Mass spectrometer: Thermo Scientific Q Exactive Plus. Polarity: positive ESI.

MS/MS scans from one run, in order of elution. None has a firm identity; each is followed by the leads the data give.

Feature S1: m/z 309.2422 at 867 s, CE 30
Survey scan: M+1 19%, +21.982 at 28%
67.0547 21 C5H7+
69.0703 23 C5H9+
79.0546 14 C6H7+
81.0337 14 C5H5O+
81.0701 18 C6H9+
83.0855 10 C6H11+
93.0698 21 C7H9+
95.0492 14 C6H7O+
95.0854 12 C7H11+
107.0854 16 C8H11+
109.1010 10 C8H13+
121.1011 9 C9H13+
125.0955 15 C8H13O+
133.1010 9
151.1118 28 C10H15O+
203.1277 16
277.2162 100 C18H29O2+
309.2413 10 C19H33O3+ precursor
What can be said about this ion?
Likely the lipid FA 18:3;O methyl ester (C19H32O3, [M+H]+).

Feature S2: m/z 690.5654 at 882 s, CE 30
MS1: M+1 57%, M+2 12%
57.0340 12 C3H5O+
59.0497 68 C3H7O+
87.0441 15 C4H7O2+
89.0597 17
101.0596 8 C5H9O2+
110.0361 7
115.0751 7 C6H11O2+
117.0908 15 C6H13O2+
133.0858 9
159.1168 6 C12H15+
175.1331 6 C9H19O3+
193.0493 7 C10H9O4+
213.1629 7 C16H21+
245.1531 6 C16H21O2+
355.2628 100 C24H35O2+
356.2654 7
373.2736 13 C24H37O3+
690.5679 8 C42H76NO6+ precursor
What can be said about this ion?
Tentatively CCCCCCCCC=CCCCCCCCC(=O)OC1CCC2(C)C(C1)CC(O)C1C2CC(O)C2(C)C(C(C)CCC(=O)O)CCC12 or a related isomer (C42H72O6, [M+NH4]+).
Candidates for C42H72O6 [M+NH4]+, with the chance of each: CCCCCCCCC=CCCCCCCCC(=O)OC1CCC2(C)C(C1)CC(O)C1C2CC(O)C2(C)C(C(C)CCC(=O)O)CCC12 (0.21) | other (0.79)

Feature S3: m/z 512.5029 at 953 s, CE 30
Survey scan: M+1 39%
56.9450 5
57.0705 6 C4H9+
70.0654 6 C4H8N+
71.0861 5 C5H11+
83.0856 2 C6H11+
85.1013 3 C6H13+
88.0756 12 C4H10NO+
89.0595 3
95.0853 3 C7H11+
102.0912 11 C5H12NO+
256.2631 44 C16H34NO+
257.2660 3
274.2735 3 C16H36NO2+
283.2631 44 C18H35O2+
283.2950 2
284.2668 3
327.2002 2
512.5033 100 C32H66NO3+ precursor
Best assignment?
Composition C32H66NO3+; not identified further. This scan alone may not settle the call.

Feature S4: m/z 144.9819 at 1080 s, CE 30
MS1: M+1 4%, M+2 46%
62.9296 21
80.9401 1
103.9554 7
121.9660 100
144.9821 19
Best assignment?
Reads as inorganic or metal-containing ion.

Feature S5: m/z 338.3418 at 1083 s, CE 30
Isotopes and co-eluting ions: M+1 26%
55.0549 12 C4H7+
57.0705 12 C4H9+
67.0547 11 C5H7+
69.0703 25 C5H9+
71.0860 10 C5H11+
81.0701 17 C6H9+
82.9451 46
83.0856 29 C6H11+
90.9766 14
95.0856 25 C7H11+
97.1011 14 C7H13+
101.0596 17
111.1169 9 C8H15+
142.9386 9
149.1332 11 C11H17+
303.3046 10 C22H39+
321.3147 16 C22H41O+
338.3414 100 C22H44NO+ precursor
Which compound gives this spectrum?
Composition C22H44NO+; not identified further.

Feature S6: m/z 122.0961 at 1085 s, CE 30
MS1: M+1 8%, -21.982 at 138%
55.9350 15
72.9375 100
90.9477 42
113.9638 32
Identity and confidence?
Ion formula probably C8H12N+. Much of the strong signal is not assigned to this ion.

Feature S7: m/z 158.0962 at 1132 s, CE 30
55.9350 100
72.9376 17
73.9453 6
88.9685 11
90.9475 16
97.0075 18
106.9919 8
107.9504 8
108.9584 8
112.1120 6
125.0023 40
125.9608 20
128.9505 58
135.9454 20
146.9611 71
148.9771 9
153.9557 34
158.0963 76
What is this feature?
Ion formula probably C11H12N+. May be an in-source fragment. Much of the strong signal is not assigned to this ion. The spectrum may be mixed.

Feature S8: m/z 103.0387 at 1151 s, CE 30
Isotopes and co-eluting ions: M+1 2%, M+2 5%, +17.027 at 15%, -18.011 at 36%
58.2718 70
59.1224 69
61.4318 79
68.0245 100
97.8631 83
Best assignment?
Ion formula probably C4H7O3+. May be an in-source fragment. Much of the strong signal is not assigned to this ion.
